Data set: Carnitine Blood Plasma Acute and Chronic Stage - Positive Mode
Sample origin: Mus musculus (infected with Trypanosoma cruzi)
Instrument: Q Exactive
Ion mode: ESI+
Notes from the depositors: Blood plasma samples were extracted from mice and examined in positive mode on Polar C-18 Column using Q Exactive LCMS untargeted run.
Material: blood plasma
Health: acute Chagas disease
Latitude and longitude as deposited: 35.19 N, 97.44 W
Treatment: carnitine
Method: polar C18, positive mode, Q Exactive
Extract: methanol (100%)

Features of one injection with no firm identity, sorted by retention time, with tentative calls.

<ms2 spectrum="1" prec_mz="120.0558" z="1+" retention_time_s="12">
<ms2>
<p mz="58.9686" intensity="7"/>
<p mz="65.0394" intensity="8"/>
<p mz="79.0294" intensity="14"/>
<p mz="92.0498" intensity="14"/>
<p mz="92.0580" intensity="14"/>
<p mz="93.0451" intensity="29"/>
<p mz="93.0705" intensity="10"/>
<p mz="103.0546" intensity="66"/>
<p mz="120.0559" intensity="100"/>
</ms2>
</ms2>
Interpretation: Likely formula C6H5N3 ([M+H]+, ion C6H6N3+).

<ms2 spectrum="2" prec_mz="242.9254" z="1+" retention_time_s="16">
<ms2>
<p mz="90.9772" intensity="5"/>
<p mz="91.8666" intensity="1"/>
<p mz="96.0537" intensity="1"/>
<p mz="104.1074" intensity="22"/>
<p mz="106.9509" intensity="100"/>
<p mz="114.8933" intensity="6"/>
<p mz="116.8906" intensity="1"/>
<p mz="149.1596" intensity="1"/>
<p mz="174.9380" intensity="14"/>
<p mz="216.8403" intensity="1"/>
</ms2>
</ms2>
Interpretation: Reads as inorganic or metal-containing ion. Estimated probability 0.80.

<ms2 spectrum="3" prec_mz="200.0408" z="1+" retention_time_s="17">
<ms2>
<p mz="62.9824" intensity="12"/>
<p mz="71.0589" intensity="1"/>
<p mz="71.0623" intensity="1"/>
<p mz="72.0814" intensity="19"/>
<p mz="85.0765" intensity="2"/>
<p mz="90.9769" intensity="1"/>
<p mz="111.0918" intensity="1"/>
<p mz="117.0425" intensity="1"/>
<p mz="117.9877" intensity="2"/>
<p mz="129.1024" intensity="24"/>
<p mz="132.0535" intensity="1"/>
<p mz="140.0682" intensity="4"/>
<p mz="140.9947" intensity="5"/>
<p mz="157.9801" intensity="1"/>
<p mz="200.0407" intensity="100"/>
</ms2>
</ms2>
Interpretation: Formula: undetermined. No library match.

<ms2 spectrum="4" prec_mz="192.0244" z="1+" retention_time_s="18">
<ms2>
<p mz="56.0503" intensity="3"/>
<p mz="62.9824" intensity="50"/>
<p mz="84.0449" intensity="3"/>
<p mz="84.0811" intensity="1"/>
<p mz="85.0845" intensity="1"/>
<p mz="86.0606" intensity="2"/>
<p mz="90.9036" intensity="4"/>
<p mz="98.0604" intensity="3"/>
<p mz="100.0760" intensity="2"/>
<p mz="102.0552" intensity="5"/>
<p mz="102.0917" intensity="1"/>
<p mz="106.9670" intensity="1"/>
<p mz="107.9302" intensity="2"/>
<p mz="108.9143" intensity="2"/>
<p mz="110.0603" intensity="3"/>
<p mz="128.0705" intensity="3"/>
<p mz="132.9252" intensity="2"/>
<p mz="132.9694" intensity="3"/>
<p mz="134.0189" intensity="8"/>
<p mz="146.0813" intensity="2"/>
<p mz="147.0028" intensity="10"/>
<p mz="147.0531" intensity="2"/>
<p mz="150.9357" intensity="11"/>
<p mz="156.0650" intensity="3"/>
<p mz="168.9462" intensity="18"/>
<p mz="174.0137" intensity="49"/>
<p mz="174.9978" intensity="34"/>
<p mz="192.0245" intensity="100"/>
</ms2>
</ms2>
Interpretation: Neutral losses: NH3 to 174.9978, H2O to 174.0137, CH3NO to 147.0028, C5H7NO3 to 62.9824. Formula: undetermined. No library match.

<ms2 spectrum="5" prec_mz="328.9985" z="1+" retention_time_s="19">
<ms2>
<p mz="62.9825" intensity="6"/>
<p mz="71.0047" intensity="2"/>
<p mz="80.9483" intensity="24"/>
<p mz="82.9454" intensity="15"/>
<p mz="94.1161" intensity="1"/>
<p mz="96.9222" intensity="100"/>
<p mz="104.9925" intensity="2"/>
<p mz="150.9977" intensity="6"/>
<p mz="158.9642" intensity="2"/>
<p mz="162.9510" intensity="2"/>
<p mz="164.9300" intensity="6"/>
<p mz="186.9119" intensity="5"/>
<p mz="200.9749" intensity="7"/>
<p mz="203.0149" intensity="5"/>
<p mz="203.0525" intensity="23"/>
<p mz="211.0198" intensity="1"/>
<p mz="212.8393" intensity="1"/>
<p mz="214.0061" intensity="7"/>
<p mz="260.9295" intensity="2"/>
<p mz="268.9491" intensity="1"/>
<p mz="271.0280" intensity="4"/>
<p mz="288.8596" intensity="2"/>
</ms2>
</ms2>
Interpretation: Reads as inorganic or metal-containing ion. Estimated probability 0.65.

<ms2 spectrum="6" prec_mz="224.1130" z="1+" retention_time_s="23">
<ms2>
<p mz="56.0502" intensity="13" annotation="C3H6N+"/>
<p mz="58.0660" intensity="6" annotation="C3H8N+"/>
<p mz="62.0608" intensity="23" annotation="C2H8NO+"/>
<p mz="70.0658" intensity="7" annotation="C4H8N+"/>
<p mz="73.0290" intensity="15" annotation="C3H5O2+"/>
<p mz="74.0606" intensity="27" annotation="C3H8NO+"/>
<p mz="80.9485" intensity="11"/>
<p mz="85.0290" intensity="10" annotation="C4H5O2+"/>
<p mz="86.0605" intensity="49" annotation="C4H8NO+"/>
<p mz="90.9040" intensity="5"/>
<p mz="97.0289" intensity="13" annotation="C5H5O2+"/>
<p mz="98.0602" intensity="6" annotation="C5H8NO+"/>
<p mz="103.0391" intensity="5" annotation="C4H7O3+"/>
<p mz="104.0710" intensity="25" annotation="C4H10NO2+"/>
<p mz="128.0707" intensity="7" annotation="C6H10NO2+ (C2H8O4 lost)"/>
<p mz="137.9640" intensity="5"/>
<p mz="155.9751" intensity="26"/>
<p mz="158.0812" intensity="13" annotation="C7H12NO3+ (CH6O3 lost)"/>
<p mz="164.0294" intensity="5"/>
<p mz="169.9426" intensity="18"/>
<p mz="170.0814" intensity="4" annotation="C8H12NO3+ (3 H2O lost)"/>
<p mz="177.9116" intensity="4"/>
<p mz="177.9562" intensity="14"/>
<p mz="188.0918" intensity="40" annotation="C8H14NO4+ (2 H2O lost)"/>
<p mz="195.9221" intensity="100"/>
<p mz="200.9724" intensity="6"/>
<p mz="206.1028" intensity="62" annotation="C8H16NO5+ (H2O lost)"/>
<p mz="224.1131" intensity="18" annotation="precursor"/>
</ms2>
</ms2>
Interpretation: Likely formula C8H17NO6 ([M+H]+, ion C8H18NO6+). Class: Organooxygen compounds. Estimated probability 0.75.

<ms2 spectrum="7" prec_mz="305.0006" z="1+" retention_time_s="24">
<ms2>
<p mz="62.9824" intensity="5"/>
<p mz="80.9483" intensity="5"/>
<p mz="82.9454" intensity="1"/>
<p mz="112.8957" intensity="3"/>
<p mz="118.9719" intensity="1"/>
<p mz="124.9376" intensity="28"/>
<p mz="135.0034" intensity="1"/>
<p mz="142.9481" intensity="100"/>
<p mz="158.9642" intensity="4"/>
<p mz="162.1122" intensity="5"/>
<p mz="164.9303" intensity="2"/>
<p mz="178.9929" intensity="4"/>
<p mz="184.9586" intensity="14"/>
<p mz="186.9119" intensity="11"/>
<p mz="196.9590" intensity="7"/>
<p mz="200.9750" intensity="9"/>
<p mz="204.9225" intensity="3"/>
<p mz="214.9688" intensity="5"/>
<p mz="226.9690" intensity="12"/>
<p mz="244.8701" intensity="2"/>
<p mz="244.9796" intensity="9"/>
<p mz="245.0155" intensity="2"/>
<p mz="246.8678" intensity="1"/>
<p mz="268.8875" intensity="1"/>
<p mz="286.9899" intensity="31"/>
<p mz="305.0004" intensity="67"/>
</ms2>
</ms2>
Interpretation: Reads as inorganic or metal-containing ion. Estimated probability 0.80.

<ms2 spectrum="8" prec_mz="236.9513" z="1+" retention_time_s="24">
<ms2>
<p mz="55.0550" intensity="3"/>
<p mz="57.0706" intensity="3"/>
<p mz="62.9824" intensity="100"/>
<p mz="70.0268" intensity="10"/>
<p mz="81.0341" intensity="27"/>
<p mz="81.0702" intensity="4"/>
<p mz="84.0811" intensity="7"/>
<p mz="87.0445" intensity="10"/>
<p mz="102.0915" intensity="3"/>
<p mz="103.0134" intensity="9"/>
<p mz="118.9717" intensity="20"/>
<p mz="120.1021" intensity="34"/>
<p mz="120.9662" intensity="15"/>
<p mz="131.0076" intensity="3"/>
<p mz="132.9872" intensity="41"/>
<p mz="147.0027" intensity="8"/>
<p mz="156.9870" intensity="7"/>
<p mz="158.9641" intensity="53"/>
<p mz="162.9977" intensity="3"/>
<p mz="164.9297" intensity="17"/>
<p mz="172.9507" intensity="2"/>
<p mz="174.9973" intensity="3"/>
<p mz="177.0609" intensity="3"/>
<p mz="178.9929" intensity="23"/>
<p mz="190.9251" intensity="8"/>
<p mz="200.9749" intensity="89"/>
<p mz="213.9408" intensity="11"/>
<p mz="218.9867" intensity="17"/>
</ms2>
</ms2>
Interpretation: Neutral losses: HCl to 200.9749. Formula: undetermined. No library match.
